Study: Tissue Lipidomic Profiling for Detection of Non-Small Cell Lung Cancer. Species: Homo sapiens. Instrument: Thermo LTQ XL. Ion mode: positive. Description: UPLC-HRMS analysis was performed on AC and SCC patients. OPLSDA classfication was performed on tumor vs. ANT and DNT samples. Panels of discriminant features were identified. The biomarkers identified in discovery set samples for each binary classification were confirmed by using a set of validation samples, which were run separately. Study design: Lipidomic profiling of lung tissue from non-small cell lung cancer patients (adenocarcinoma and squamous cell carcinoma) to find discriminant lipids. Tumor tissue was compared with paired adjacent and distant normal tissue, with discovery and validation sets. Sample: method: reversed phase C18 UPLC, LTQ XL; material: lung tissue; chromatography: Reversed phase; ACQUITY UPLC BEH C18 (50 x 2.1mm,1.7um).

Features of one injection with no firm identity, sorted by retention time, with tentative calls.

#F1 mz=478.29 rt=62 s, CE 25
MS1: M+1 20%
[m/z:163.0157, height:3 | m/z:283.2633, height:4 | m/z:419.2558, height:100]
No annotation.

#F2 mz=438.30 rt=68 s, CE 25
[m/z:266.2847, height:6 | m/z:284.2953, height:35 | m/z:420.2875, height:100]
No annotation. The spectrum may be mixed.

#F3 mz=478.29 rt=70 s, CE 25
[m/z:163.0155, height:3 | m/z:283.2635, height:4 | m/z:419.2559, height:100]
No annotation. The spectrum may be mixed.

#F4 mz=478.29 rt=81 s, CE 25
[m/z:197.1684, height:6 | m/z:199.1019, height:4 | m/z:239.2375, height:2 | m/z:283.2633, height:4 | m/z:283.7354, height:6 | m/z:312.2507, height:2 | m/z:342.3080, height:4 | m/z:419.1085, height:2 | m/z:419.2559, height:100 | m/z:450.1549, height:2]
Unassigned.

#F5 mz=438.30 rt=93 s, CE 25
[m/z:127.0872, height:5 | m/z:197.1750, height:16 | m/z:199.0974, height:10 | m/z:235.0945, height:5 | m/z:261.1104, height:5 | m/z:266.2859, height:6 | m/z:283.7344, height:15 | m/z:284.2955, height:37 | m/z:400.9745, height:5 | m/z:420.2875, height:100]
No annotation.

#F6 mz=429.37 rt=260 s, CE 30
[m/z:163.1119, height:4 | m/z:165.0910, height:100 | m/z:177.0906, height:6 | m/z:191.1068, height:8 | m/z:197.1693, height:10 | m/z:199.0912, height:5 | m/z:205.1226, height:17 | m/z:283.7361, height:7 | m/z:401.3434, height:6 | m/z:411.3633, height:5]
Unknown. The spectrum may be mixed.

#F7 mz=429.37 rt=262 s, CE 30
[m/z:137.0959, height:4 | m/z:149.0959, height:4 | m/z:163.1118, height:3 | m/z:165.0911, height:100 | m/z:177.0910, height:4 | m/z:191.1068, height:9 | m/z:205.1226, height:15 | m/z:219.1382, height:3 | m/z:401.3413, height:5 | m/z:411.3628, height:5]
No annotation. The spectrum may be mixed.

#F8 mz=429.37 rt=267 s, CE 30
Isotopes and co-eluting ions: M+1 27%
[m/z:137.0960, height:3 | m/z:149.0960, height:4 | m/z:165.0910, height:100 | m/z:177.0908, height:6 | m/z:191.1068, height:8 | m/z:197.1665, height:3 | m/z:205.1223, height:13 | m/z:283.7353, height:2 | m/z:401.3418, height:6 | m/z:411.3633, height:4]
No annotation.

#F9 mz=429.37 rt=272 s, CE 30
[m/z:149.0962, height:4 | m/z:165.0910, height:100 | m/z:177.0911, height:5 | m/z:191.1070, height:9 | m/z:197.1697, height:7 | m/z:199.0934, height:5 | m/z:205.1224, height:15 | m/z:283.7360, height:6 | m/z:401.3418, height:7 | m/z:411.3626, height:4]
No confident match or formula. The spectrum may be mixed.

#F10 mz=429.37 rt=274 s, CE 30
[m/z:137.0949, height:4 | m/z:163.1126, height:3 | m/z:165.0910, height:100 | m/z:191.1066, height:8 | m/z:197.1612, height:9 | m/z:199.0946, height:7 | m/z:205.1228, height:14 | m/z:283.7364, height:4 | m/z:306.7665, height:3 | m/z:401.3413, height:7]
Unknown. The spectrum may be mixed.

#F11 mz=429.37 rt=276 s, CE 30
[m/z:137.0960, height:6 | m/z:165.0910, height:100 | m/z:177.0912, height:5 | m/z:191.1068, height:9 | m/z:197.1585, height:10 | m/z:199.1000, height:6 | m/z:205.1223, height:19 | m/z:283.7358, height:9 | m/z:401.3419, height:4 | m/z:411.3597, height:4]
Unassigned. The spectrum may be mixed.

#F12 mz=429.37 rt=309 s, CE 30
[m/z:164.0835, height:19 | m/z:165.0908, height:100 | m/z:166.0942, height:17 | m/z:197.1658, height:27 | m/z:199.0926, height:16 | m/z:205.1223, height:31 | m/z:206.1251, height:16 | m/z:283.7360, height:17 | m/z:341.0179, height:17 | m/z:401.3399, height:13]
Unassigned. The spectrum may be mixed.

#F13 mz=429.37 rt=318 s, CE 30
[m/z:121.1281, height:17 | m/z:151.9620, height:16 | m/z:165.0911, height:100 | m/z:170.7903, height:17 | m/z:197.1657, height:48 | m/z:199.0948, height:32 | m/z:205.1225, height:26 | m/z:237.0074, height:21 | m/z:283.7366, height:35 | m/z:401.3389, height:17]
No annotation. The spectrum may be mixed.

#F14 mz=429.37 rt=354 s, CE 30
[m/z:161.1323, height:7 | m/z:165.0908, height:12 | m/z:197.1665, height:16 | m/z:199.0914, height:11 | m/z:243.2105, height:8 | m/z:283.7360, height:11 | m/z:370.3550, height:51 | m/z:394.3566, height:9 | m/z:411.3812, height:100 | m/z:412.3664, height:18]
Not annotated. The spectrum may be mixed.

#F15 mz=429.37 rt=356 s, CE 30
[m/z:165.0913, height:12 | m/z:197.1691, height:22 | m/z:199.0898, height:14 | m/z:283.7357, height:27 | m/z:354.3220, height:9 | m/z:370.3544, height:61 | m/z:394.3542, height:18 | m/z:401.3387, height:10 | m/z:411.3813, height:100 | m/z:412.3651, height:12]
No annotation.

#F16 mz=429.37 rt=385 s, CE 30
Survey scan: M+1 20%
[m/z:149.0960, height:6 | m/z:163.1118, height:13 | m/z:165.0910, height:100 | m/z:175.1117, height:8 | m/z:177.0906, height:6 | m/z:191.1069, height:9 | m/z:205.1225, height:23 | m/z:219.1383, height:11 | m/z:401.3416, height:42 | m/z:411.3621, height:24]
No annotation.

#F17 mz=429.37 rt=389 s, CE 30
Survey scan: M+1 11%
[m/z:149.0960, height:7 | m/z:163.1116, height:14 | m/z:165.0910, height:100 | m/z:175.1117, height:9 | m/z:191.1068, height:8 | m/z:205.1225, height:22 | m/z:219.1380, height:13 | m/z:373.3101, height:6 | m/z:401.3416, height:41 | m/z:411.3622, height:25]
Unassigned.
